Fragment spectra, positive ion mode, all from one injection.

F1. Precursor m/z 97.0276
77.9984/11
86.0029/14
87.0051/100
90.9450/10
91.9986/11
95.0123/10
Ion formula probably C5H5O2+. A better scan would help confirm this. RT 14.8 min.

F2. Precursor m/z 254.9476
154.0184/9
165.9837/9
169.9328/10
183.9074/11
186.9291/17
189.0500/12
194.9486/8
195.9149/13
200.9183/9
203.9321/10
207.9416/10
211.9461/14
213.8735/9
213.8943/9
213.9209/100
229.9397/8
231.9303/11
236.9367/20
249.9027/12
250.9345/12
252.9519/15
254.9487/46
Ion formula probably C7H6Cl3N2O2+. A better scan would help confirm this. RT 14.9 min.

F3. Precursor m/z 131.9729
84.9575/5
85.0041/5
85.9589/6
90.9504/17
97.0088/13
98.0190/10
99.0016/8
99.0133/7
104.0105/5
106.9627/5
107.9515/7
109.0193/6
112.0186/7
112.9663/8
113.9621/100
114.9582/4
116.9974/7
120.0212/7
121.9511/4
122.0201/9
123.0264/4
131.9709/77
Likely iron adduct ion: FeC2H6NO2+. A better scan would help confirm this. Confidence 0.95. RT 14.8 min.

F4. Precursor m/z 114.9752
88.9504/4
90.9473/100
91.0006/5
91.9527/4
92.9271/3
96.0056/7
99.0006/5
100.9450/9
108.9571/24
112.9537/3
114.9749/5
Reads as inorganic or metal-containing ion. Confidence 0.80. RT 15.0 min.

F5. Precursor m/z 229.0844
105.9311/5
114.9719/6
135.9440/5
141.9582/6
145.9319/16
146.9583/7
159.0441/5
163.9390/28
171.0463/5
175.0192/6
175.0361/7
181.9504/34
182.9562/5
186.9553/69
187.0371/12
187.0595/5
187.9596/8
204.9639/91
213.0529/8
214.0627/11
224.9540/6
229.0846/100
C14H13O3+; most likely C14H12O3 as [M+H]+. No structure assigned. Some main peaks are unassigned, so the spectrum may be mixed. RT 14.9 min.

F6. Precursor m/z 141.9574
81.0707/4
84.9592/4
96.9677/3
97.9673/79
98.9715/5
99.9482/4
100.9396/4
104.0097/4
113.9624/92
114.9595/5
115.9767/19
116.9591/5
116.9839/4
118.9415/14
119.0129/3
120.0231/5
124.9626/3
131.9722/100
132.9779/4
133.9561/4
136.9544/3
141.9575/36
Reads as inorganic or metal-containing ion. Confidence 0.80. RT 14.9 min.

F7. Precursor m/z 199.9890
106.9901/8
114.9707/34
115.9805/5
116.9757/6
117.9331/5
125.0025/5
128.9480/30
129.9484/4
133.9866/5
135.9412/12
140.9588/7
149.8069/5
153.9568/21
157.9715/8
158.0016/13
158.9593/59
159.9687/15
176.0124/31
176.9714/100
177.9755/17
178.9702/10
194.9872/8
Reads as inorganic or metal-containing ion. Confidence 0.80. RT 14.9 min.

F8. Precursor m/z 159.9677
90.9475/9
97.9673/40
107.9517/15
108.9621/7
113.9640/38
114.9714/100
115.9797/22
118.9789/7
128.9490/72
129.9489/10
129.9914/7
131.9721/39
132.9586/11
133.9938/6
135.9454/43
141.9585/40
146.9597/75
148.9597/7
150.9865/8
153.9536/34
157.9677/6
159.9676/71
Reads as inorganic or metal-containing ion. Confidence 0.80. RT 14.9 min.

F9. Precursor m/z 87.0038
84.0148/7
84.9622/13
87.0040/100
Reads as inorganic or metal-containing ion. A better scan would help confirm this. Confidence 0.78. RT 14.9 min.

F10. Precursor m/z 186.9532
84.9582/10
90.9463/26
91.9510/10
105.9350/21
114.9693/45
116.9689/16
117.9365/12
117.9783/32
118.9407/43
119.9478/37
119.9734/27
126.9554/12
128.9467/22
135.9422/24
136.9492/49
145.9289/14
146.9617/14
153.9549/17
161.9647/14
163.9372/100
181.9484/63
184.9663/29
Reads as inorganic or metal-containing ion. Confidence 0.80. RT 15.0 min.

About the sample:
Source: Citrus sinensis
MS platform: maXis 4G
Preparation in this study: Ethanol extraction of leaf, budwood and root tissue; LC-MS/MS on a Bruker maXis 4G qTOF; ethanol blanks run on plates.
Extract: ethanol
Genotype: rootstock Sour Orange
Health: Survivor
Strain: Parson Brown scion
Setting: orchard grove
Material: Leaf
Disease rating: 2.5
Project: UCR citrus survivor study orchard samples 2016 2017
